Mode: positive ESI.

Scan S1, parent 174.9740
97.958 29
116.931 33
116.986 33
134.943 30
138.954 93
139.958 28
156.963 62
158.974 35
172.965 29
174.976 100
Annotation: Likely inorganic or metal-containing ion. Confidence 0.65. RT = 3.4 min

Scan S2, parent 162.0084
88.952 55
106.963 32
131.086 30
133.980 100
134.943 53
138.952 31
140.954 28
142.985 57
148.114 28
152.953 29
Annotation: Likely inorganic or metal-containing ion. Confidence 0.65. RT = 3.2 min

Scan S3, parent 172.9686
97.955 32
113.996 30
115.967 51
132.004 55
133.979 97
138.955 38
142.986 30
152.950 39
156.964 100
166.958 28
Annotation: Likely inorganic or metal-containing ion. Confidence 0.65. RT = 3.4 min

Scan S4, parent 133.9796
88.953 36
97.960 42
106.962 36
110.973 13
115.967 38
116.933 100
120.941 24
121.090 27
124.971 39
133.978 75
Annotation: Likely inorganic or metal-containing ion. Confidence 0.80. RT = 2.7 min

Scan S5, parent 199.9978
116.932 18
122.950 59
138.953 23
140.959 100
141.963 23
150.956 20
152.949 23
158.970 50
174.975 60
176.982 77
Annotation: Likely inorganic or metal-containing ion. Confidence 0.80. RT = 2.7 min

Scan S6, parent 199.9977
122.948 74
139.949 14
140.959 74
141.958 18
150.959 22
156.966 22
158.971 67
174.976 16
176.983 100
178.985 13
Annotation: Likely inorganic or metal-containing ion. Confidence 0.80. RT = 3.2 min

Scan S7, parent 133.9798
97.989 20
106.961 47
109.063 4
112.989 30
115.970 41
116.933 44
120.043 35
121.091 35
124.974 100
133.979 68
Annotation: Likely inorganic or metal-containing ion. Confidence 0.80. RT = 3.2 min

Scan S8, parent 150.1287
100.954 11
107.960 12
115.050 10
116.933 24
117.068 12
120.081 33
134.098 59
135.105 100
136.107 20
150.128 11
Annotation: Ion formula C10H16N+; adduct and structure open. This scan alone may not settle the call. Confidence 0.98. RT = 3.3 min.
Peak formulas, by exact mass: 150.128 C10H16N+ precursor; 135.105 C9H13N+•; 134.098 C9H12N+; 120.081 C8H10N+

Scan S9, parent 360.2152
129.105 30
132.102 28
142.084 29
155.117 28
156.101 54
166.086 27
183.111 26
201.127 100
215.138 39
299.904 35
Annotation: No annotation. RT = 3.3 min

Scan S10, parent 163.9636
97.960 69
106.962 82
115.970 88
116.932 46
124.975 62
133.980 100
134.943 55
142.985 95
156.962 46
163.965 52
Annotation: Likely inorganic or metal-containing ion. Confidence 0.80. RT = 3.5 min

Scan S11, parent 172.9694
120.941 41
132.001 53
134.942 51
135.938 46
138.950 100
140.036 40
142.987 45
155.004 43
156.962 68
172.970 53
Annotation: No confident match or formula. RT = 3.7 min

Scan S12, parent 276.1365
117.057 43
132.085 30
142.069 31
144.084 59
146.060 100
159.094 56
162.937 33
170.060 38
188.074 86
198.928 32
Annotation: C14H18N3O3+; most likely C14H17N3O3 as [M+H]+. No structure assigned. Much of the strong signal is not assigned to this ion. RT = 2.7 min

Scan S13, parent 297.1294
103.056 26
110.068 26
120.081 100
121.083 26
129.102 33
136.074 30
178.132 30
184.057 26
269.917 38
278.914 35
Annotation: Unknown. RT = 2.9 min

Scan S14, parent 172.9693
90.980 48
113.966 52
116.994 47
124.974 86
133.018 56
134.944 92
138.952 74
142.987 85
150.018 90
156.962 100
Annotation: Likely inorganic or metal-containing ion. Confidence 0.65. RT = 3.6 min

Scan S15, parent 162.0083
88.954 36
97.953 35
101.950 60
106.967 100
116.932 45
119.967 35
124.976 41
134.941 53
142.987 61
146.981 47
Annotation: Likely inorganic or metal-containing ion. Confidence 0.65. RT = 3.3 min

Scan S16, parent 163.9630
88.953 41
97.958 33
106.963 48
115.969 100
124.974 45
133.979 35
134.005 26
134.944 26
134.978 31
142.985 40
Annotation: Likely inorganic or metal-containing ion. Confidence 0.65. RT = 2.7 min

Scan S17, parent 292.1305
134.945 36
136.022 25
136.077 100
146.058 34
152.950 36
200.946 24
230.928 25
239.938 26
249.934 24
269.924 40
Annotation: Best ion formula, uncertain: C14H18N3O4+. This scan alone may not settle the call. Much of the strong signal is not assigned to this ion. RT = 2.6 min

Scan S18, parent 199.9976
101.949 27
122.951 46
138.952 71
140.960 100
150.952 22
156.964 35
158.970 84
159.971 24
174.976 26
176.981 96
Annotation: Best ion formula, uncertain: C4H11NO2PS2+. Much of the strong signal is not assigned to this ion. RT = 2.7 min

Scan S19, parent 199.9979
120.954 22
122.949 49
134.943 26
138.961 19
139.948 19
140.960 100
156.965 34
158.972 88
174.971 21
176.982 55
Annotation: Likely inorganic or metal-containing ion. Confidence 0.80. RT = 3.3 min

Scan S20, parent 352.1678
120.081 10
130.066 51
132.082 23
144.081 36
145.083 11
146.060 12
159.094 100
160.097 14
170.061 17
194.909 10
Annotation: Ion formula C20H22N3O3+; adduct and structure open. Class: Carboxylic acids and derivatives. Confidence 0.99. RT = 3.6 min.
Peak formulas, by exact mass: 170.061 C11H8NO+; 146.060 C9H8NO+; 144.081 C10H10N+; 132.082 C9H10N+; 130.066 C9H8N+; 120.081 C8H10N+

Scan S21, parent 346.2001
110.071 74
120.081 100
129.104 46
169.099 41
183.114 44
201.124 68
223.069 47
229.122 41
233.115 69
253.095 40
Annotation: Best ion formula, uncertain: C15H28N3O6+. This scan alone may not settle the call. RT = 2.9 min

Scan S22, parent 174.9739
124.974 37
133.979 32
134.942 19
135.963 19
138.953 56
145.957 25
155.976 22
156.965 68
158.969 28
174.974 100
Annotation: Likely inorganic or metal-containing ion. This scan alone may not settle the call. Confidence 0.78. RT = 2.6 min

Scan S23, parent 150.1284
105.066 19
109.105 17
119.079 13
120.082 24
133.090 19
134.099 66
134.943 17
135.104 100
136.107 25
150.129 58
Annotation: Ion formula C10H16N+; adduct and structure open. This scan alone may not settle the call. RT = 3.3 min

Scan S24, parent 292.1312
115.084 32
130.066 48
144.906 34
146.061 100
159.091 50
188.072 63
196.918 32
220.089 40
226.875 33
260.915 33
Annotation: C14H18N3O4+; most likely C14H17N3O4 as [M+H]+. No structure assigned. Much of the strong signal is not assigned to this ion. RT = 2.5 min

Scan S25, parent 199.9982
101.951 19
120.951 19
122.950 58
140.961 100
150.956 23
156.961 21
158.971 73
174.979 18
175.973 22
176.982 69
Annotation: Likely inorganic or metal-containing ion. Confidence 0.80. RT = 3.0 min

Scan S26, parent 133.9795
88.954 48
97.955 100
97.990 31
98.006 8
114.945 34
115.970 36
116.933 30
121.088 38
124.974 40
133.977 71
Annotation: Likely inorganic or metal-containing ion. Confidence 0.80. RT = 3.8 min

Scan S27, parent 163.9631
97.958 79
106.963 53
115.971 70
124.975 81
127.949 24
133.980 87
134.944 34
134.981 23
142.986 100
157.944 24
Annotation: Likely inorganic or metal-containing ion. Confidence 0.80. RT = 2.6 min

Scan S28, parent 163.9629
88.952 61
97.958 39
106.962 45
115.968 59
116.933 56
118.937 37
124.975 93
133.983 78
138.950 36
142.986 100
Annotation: Likely inorganic or metal-containing ion. Confidence 0.65. RT = 2.5 min

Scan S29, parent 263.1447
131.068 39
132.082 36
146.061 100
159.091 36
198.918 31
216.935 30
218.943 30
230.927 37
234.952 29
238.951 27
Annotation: Unknown. RT = 2.6 min

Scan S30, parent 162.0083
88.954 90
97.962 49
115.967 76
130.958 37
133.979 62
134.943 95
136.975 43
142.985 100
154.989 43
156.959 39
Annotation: Likely inorganic or metal-containing ion. Confidence 0.65. RT = 3.2 min

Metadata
Organism: Homo sapiens
Mass spectrometer: maXis
Preparation in this study: Mucus samples analysed by UPLC-MS/MS on a maXis QTOF instrument.
Study design: Mucus samples from cystic fibrosis patients (paired lung and sinus), non-CF sinusitis patients and healthy controls were profiled by LC-MS/MS. The design allows comparing sample site (lung vs sinus) within patients.
Sample: material: sinus mucus
Title: CF sinusitis samples
